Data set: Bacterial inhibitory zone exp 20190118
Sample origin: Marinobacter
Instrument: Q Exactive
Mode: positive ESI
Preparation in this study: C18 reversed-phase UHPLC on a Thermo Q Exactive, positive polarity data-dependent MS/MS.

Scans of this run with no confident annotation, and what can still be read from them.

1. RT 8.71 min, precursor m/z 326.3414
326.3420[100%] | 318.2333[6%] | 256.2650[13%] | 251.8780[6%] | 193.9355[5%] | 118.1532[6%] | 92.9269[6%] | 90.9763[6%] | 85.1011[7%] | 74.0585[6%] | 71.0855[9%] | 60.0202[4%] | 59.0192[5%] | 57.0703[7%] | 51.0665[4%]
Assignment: Best ion formula, uncertain: C21H44NO+.

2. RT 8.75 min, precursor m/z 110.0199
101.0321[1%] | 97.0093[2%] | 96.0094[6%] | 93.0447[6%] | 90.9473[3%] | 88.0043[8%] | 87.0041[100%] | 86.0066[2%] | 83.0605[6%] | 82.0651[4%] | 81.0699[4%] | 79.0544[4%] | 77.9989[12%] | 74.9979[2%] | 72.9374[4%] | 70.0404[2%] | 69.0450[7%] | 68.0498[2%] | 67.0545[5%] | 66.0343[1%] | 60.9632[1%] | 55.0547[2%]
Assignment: Unassigned.

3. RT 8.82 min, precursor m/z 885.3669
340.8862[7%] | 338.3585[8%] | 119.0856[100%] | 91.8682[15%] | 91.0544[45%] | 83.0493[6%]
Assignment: Fragments with one fitting formula: 119.0856 C9H11+, 91.0544 C7H7+, 83.0493 C5H7O+. Possible markers: 91.0544 (benzyl or tropylium).

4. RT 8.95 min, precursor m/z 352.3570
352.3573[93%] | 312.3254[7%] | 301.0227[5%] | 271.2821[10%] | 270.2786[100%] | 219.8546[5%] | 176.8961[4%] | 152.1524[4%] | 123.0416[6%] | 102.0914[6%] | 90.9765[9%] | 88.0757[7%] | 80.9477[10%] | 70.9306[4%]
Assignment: Candidate ion formulas, none certain: C23H46NO+ 0.81. Top candidate: [M+H]+ of C23H45NO. Under C23H46NO+: main product ions: 312.3254 C20H42NO+, 270.2786 C17H36NO+, 102.0914 C5H12NO+, 88.0757 C4H10NO+.

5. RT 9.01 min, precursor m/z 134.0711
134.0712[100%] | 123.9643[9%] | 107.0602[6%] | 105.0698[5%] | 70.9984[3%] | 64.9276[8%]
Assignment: Ion formula C7H8N3+; adduct and structure open. This scan alone may not settle the call.

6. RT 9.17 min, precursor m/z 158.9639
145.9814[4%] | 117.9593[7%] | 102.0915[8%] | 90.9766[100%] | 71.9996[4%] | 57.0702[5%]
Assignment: Reads as inorganic or metal-containing ion.

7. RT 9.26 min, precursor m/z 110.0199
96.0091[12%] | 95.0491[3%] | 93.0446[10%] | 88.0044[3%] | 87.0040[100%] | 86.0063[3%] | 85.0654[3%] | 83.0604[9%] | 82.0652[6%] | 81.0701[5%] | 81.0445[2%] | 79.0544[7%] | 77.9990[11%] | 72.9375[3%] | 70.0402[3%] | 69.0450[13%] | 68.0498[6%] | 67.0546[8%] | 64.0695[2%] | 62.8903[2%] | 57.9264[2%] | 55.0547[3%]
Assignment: No confident match or formula.

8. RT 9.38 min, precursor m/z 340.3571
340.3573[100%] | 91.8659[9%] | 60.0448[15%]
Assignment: Best ion formula, uncertain: C22H46NO+. This scan alone may not settle the call.
Assigned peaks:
  60.0448 = C2H6NO+
  340.3573 = C22H46NO+ precursor
Possible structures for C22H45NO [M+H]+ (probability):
  0.16 N-icosan-2-ylacetamide, CCCCCCCCCCCCCCCCCCC(C)NC(C)=O
  0.04 N-icosylacetamide, CCCCCCCCCCCCCCCCCCCCNC(C)=O
  0.03 Docosanamide, CCCCCCCCCCCCCCCCCCCCCC(N)=O
  0.77 other

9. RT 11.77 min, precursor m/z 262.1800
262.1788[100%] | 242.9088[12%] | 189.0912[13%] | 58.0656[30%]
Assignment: Ion formula C16H24NO2+; adduct and structure open.
Assigned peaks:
  58.0656 = C3H8N+
  189.0912 = C12H13O2+ (loss of C4H11N)
  262.1788 = C16H24NO2+ precursor
Possible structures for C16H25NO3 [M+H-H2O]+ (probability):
  0.30 Axomadol, COc1cccc(C2(O)CC(O)CCC2CN(C)C)c1
  0.70 other

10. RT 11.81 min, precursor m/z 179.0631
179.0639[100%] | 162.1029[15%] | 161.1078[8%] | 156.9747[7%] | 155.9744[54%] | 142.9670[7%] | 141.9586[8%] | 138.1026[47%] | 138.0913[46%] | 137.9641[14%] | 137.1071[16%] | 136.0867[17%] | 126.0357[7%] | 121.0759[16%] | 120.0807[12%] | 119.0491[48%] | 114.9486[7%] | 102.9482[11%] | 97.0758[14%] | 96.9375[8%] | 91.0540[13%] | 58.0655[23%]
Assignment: Fragments with one fitting formula: 121.0759 C7H9N2+, 120.0807 C8H10N+, 91.0540 C7H7+. Possible markers: 120.0807 (phenylalanine immonium), 91.0540 (benzyl or tropylium).

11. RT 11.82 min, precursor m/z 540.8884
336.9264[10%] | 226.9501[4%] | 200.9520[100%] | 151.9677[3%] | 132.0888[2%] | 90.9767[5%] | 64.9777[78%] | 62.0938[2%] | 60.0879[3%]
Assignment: Reads as inorganic or metal-containing ion.

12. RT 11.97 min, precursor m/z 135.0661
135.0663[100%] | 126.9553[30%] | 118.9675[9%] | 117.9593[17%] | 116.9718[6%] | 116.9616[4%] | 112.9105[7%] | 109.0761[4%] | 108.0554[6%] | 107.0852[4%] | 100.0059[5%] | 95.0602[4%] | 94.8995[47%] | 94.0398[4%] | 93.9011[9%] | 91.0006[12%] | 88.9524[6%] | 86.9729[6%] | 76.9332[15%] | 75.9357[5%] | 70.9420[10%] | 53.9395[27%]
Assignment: Reads as inorganic or metal-containing ion.

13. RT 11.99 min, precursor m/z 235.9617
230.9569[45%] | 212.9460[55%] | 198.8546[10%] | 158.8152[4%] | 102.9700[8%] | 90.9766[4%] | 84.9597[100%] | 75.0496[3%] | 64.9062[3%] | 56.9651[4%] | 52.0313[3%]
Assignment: Reads as inorganic or metal-containing ion.

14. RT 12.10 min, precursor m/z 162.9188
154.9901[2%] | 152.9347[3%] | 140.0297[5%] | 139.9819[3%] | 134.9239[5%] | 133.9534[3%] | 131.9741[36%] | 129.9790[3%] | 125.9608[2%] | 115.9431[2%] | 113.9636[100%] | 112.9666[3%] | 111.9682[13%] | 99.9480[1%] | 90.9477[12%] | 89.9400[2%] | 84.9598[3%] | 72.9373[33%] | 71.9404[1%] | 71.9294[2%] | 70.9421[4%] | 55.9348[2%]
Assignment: Reads as inorganic or metal-containing ion.

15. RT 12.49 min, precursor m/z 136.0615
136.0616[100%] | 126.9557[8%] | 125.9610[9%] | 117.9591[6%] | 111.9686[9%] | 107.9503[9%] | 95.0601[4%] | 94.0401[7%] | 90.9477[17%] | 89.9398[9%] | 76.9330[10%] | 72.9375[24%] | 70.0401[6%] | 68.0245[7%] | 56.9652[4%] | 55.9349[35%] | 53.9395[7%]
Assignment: Reads as inorganic or metal-containing ion.
